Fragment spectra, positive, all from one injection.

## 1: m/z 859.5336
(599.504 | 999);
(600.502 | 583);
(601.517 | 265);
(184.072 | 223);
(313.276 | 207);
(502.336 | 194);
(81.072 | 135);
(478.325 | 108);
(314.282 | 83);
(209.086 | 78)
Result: Tentative composition C45H80O13P+. Observed at 796 s.

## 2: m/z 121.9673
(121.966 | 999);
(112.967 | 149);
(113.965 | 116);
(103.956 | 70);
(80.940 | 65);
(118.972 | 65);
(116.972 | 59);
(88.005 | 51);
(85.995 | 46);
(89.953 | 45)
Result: Likely inorganic or metal-containing ion. Confidence 0.65. Observed at 797 s.

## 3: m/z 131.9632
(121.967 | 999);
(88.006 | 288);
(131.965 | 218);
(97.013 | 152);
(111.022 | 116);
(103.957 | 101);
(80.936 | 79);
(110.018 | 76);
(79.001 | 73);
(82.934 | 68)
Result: Likely inorganic or metal-containing ion. This scan alone may not settle the call. Confidence 0.78. Observed at 798 s.

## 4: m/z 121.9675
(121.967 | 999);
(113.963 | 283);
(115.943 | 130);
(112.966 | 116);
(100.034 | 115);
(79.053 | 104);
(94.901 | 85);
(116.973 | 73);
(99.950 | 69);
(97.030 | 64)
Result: Likely inorganic or metal-containing ion. Confidence 0.65. Observed at 798 s.

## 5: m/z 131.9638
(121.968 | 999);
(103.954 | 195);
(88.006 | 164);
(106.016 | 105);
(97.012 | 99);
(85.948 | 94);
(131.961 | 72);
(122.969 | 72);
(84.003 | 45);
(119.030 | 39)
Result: Likely inorganic or metal-containing ion. Confidence 0.80. Observed at 799 s.

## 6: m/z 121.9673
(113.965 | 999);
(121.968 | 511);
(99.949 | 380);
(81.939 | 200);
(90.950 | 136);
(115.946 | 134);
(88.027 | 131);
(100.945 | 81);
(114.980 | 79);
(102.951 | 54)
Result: Likely inorganic or metal-containing ion. Confidence 0.80. Observed at 801 s.

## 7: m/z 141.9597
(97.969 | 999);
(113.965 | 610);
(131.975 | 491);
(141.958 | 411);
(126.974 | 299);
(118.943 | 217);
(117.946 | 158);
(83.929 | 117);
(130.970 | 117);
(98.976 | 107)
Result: Likely inorganic or metal-containing ion. Confidence 0.65. Observed at 803 s.

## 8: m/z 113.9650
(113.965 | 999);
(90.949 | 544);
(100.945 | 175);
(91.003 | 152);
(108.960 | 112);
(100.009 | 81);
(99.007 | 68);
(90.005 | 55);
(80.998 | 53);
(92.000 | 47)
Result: Likely inorganic or metal-containing ion. Confidence 0.80. Observed at 804 s.

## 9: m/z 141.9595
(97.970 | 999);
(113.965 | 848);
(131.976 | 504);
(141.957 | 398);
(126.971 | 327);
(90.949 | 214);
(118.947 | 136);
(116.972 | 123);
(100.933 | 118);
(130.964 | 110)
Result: Likely inorganic or metal-containing ion. Confidence 0.80. Observed at 804 s.

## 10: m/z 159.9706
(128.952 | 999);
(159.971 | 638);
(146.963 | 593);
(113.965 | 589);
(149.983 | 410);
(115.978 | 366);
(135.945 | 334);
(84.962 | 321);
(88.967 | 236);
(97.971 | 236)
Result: Likely inorganic or metal-containing ion. Confidence 0.65. Observed at 805 s.

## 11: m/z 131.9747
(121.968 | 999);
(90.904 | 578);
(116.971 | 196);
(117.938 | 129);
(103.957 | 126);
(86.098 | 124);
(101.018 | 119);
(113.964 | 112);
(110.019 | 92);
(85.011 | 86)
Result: Likely inorganic or metal-containing ion. This scan alone may not settle the call. Confidence 0.78. Observed at 805 s.

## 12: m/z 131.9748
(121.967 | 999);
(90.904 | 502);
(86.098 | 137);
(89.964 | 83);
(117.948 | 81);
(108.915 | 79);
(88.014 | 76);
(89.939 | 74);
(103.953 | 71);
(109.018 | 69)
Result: Likely inorganic or metal-containing ion. Confidence 0.80. Observed at 806 s.

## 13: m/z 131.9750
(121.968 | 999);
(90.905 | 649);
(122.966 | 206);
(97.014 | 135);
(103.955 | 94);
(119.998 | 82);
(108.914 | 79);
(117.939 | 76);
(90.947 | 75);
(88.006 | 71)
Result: Likely inorganic or metal-containing ion. Confidence 0.65. Observed at 807 s.

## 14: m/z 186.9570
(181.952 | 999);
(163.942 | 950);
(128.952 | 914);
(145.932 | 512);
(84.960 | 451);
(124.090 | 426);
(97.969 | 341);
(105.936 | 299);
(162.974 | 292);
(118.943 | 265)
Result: Likely inorganic or metal-containing ion. Confidence 0.65. Observed at 808 s.

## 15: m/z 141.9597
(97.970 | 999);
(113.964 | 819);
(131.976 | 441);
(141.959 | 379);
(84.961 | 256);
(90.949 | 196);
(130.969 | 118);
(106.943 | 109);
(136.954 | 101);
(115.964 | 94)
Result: Likely inorganic or metal-containing ion. Confidence 0.80. Observed at 808 s.

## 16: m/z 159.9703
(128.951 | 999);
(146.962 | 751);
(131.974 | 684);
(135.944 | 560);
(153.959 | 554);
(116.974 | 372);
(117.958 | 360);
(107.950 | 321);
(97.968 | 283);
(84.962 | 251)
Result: Likely inorganic or metal-containing ion. Confidence 0.65. Observed at 808 s.

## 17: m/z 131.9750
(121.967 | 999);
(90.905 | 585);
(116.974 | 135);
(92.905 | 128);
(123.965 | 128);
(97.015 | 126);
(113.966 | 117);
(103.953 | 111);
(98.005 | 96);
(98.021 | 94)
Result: Likely inorganic or metal-containing ion. Confidence 0.65. Observed at 808 s.

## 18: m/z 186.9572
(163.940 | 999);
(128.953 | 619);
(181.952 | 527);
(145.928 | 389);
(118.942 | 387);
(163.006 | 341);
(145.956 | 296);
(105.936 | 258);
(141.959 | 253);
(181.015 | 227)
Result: Likely inorganic or metal-containing ion. Confidence 0.80. Observed at 808 s.

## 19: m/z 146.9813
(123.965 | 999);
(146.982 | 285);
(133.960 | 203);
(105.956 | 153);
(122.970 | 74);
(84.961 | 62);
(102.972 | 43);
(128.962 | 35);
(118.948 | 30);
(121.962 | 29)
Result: Likely inorganic or metal-containing ion. Confidence 0.80. Observed at 809 s.

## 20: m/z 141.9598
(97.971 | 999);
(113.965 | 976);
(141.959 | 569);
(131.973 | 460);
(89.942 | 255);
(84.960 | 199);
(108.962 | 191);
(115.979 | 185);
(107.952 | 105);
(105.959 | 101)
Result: Likely inorganic or metal-containing ion. Confidence 0.80. Observed at 809 s.

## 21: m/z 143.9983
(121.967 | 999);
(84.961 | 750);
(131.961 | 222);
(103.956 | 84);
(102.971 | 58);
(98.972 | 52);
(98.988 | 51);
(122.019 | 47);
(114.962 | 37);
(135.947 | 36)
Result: Likely inorganic or metal-containing ion. Confidence 0.80. Observed at 810 s.

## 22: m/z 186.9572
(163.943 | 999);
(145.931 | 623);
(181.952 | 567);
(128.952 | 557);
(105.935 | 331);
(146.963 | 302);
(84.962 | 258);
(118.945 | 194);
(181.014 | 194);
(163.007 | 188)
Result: Likely inorganic or metal-containing ion. Confidence 0.80. Observed at 811 s.

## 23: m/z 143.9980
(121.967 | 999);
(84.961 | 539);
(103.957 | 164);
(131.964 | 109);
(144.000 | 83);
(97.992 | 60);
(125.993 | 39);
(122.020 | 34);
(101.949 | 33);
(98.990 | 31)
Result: Likely inorganic or metal-containing ion. Confidence 0.80. Observed at 812 s.

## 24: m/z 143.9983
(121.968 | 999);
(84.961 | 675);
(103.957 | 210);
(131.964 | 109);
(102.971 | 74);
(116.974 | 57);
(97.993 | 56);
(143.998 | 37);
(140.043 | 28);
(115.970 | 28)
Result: Likely inorganic or metal-containing ion. Confidence 0.80. Observed at 813 s.

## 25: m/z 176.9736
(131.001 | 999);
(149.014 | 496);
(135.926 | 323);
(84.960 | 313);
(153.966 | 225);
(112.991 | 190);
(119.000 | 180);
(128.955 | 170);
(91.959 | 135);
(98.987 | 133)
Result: Likely inorganic or metal-containing ion. Confidence 0.65. Observed at 813 s.

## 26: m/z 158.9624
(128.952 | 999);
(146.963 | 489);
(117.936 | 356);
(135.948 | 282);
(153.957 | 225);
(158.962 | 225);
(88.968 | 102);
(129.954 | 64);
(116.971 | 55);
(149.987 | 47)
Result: Likely inorganic or metal-containing ion. Confidence 0.80. Observed at 814 s.

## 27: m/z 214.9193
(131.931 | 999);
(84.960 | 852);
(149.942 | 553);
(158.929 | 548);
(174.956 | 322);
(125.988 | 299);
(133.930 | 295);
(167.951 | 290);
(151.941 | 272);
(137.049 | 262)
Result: Likely inorganic or metal-containing ion. Confidence 0.65. Observed at 814 s.

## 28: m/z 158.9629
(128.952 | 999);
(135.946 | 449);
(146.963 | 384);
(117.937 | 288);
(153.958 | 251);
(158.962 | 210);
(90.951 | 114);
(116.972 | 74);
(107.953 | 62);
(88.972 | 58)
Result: Likely inorganic or metal-containing ion. Confidence 0.80. Observed at 815 s.

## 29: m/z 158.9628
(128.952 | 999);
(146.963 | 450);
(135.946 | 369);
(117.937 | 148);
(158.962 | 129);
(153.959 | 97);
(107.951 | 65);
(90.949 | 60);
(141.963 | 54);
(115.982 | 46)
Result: Likely inorganic or metal-containing ion. Confidence 0.80. Observed at 816 s.

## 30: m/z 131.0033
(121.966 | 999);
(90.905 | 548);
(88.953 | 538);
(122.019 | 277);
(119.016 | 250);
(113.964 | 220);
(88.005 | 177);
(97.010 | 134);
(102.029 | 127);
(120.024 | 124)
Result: Likely inorganic or metal-containing ion. Confidence 0.65. Observed at 817 s.

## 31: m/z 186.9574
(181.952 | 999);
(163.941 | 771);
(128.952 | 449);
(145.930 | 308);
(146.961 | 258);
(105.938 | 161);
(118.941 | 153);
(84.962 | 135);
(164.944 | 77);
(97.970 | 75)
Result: Likely inorganic or metal-containing ion. Confidence 0.80. Observed at 818 s.

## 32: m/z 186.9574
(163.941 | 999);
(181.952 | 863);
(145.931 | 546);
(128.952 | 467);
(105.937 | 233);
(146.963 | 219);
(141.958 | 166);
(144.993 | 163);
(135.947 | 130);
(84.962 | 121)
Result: Likely inorganic or metal-containing ion. Confidence 0.80. Observed at 819 s.

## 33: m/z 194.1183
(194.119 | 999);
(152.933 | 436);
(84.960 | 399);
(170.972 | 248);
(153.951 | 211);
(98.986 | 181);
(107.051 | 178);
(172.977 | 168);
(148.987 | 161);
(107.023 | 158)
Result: Tentative composition C11H16NO2+. This scan alone may not settle the call. Some main peaks are unassigned, so the spectrum may be mixed. Observed at 819 s.

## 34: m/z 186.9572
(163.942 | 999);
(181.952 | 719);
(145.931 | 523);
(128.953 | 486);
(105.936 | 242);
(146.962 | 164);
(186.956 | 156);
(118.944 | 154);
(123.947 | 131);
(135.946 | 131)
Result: Likely inorganic or metal-containing ion. Confidence 0.80. Observed at 820 s.

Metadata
Organism: Mus musculus
Mass spectrometer: maXis 4G
Preparation in this study: Plasma extracted with 100% methanol, lyophilized, resuspended in 50:50 methanol:water; undiluted and 10x dilution injected; LC-MS/MS on maXis 4G qTOF.
Dose: 10x dilution
Material: portal vein blood plasma
Setting: specific-pathogen-free
Extract: methanol
Dataset: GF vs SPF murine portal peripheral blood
